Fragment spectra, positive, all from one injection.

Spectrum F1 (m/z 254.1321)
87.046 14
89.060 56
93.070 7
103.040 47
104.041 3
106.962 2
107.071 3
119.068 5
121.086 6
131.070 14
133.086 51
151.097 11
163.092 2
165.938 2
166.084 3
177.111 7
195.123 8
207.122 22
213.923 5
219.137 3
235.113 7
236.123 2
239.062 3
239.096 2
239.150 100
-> Low-mass fragments fit 93.070 C7H9+. RT = 2.0 min

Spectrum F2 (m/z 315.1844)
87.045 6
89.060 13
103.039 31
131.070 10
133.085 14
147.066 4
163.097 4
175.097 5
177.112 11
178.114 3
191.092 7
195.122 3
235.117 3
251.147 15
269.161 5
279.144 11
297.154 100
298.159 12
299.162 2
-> Reads as magnesium adduct ion (MgC15H31O3S+). RT = 2.3 min

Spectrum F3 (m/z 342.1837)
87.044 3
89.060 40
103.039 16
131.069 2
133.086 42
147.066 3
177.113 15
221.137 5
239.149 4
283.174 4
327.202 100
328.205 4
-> Reads as magnesium adduct ion (MgC18H28N3S+). RT = 2.4 min

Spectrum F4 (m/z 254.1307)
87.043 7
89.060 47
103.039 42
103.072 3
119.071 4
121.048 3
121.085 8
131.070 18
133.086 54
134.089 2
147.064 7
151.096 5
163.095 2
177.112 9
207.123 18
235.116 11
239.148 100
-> Unknown. RT = 2.0 min

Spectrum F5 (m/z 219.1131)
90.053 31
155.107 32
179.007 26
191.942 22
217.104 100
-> Tentative composition C12H15N2O2+. A better scan would help confirm this. RT = 1.3 min

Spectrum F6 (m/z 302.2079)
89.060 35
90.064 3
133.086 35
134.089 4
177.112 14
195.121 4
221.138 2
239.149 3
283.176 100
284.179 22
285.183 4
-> Reads as magnesium adduct ion (MgC16H31O2Na+). RT = 2.3 min

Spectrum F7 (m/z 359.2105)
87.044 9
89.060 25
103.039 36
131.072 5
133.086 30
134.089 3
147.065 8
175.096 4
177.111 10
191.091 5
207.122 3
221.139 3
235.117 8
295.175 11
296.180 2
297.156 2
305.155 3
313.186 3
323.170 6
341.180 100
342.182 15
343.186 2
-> Reads as magnesium adduct ion (MgC17H35O4S+). RT = 2.5 min

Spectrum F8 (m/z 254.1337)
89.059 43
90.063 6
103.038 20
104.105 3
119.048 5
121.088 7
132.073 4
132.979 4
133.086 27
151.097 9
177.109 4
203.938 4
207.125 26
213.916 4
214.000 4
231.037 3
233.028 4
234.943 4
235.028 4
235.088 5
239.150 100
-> Low-mass fragments fit 103.038 C4H7O3+, 89.059 C4H9O2+. RT = 2.0 min

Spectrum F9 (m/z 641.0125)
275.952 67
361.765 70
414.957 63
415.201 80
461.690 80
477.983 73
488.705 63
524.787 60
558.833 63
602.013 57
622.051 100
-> Likely inorganic or metal-containing ion. RT = 1.5 min

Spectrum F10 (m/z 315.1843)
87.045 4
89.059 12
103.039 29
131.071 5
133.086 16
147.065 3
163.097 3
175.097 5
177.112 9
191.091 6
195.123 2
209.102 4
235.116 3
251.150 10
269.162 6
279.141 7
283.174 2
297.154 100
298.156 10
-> Reads as magnesium adduct ion (MgC15H31O3S+). RT = 2.3 min

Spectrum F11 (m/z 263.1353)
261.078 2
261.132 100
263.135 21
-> Tentative composition C12H20N2NaO3+. Another ion of the same compound would help confirm this. RT = 2.0 min

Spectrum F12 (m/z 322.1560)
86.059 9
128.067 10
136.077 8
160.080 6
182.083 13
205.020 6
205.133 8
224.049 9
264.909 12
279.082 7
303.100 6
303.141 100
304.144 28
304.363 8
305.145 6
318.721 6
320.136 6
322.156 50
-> Tentative composition C19H20N3O2+. A better scan would help confirm this. RT = 2.2 min

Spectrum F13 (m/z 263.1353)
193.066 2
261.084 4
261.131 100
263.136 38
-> Tentative composition C12H20N2NaO3+. Another ion of the same compound would help confirm this. RT = 2.0 min

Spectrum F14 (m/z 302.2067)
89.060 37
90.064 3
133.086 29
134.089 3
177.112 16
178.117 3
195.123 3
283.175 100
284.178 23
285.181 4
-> Reads as magnesium adduct ion (MgC16H31O2Na+). RT = 2.3 min

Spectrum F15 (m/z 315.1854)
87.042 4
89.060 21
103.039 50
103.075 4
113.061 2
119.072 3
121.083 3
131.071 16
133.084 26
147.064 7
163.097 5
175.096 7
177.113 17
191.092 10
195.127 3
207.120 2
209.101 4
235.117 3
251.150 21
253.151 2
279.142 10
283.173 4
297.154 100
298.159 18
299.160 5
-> Reads as magnesium adduct ion (MgC15H31O3S+). RT = 2.3 min

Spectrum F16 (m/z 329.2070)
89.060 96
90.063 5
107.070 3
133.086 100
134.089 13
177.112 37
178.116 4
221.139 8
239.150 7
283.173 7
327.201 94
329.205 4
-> Low-mass fragments fit 89.060 C4H9O2+. RT = 2.4 min

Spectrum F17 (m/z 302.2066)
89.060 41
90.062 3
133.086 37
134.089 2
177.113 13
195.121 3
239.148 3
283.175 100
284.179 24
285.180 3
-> Reads as magnesium adduct ion (MgC16H31O2Na+). RT = 2.3 min

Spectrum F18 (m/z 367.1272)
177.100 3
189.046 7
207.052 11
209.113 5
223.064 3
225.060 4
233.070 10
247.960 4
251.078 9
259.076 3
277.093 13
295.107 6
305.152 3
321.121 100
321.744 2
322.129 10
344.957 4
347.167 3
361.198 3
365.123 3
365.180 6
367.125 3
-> Tentative composition C20H19N2O5+. A better scan would help confirm this. RT = 2.3 min.
Fragment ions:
321.121 C19H17N2O3+
295.107 C17H15N2O3+
277.093 C14H15NO5+•
233.070 C15H9N2O+
207.052 C10H9NO4+•

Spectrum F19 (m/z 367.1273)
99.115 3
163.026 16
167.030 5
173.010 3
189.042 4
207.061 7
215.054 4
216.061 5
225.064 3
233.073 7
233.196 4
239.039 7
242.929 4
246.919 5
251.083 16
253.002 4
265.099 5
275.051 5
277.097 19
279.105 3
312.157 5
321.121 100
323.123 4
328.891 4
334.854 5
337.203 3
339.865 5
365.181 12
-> Tentative composition C20H19N2O5+. A better scan would help confirm this. RT = 2.2 min.
Fragment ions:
321.121 C19H17N2O3+
277.097 C17H13N2O2+
163.026 C8H5NO3+•

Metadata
Source: Homo sapiens
MS platform: maXis impact HD
Preparation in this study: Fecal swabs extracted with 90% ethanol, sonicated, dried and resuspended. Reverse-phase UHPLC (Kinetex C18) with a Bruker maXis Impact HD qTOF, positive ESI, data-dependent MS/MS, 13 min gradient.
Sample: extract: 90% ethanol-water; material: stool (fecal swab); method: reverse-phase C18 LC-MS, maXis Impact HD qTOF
Study: American Gut Phase 1 - Metabolomics
